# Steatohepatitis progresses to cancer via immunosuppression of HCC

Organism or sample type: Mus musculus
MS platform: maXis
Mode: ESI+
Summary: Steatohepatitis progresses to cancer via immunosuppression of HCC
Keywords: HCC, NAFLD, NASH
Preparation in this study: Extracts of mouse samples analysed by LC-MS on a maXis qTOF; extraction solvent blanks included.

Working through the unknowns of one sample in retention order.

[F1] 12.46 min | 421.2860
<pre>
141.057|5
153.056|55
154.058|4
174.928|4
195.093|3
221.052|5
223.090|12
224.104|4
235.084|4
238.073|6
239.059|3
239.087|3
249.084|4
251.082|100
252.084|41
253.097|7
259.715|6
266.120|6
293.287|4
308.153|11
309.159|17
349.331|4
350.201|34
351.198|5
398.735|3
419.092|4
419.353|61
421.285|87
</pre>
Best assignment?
Ion C27H37N2O2+, likely [M+H]+ of C27H36N2O2; structure open. Likely class: Anthracenes.
Fragment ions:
- 223.090 = C14H11N2O+ loss of C13H26O
- 251.082 = C15H11N2O2+ loss of C12H26
- 253.097 = C15H13N2O2+ loss of C12H24
- 266.120 = C17H16NO2+ loss of C10H21N
- 309.159 = C19H21N2O2+ loss of C8H16
- 421.285 = precursor
Possible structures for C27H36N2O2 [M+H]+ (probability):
- 1-(2-ethylhexylamino)-4-(pentylamino)anthracene-9,10-dione, CCCCCNc1ccc(NCC(CC)CCCC)c2c1C(=O)c1ccccc1C2=O 43%
- CCCCC(CC)CNc1ccc(NCCC(C)C)c2c1C(=O)c1ccccc1C2=O 19%
- something else 38%

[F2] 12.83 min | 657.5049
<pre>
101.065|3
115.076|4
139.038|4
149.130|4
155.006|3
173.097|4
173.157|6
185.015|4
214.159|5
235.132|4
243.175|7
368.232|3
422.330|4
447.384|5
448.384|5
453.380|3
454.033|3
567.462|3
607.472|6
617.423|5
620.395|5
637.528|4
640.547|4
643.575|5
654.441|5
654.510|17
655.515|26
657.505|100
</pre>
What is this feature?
Ion formula probably C39H70NaO6+. This ion alone may not settle the call.

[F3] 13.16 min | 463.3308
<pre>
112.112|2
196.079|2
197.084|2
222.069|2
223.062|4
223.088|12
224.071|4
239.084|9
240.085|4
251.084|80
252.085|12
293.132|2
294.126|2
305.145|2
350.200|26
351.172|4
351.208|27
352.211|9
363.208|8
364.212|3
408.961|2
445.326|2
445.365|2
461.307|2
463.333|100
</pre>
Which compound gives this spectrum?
Tentatively 1,4-bis(octylamino)anthracene-9,10-dione, CCCCCCCCNc1ccc(NCCCCCCCC)c2c1C(=O)c1ccccc1C2=O or a related isomer (C30H42N2O2, [M+H]+).
Fragment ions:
- 223.088 = C14H11N2O+
- 224.071 = C14H10NO2+
- 351.208 = C22H27N2O2+ loss of C8H16
- 363.208 = C23H27N2O2+ loss of C7H16
- 463.333 = precursor
Possible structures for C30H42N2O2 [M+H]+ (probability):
- 1,4-bis(octylamino)anthracene-9,10-dione, CCCCCCCCNc1ccc(NCCCCCCCC)c2c1C(=O)c1ccccc1C2=O 26%
- 1,4-bis(2-ethylhexylamino)anthracene-9,10-dione, CCCCC(CC)CNc1ccc(NCC(CC)CCCC)c2c1C(=O)c1ccccc1C2=O 26%
- something else 48%
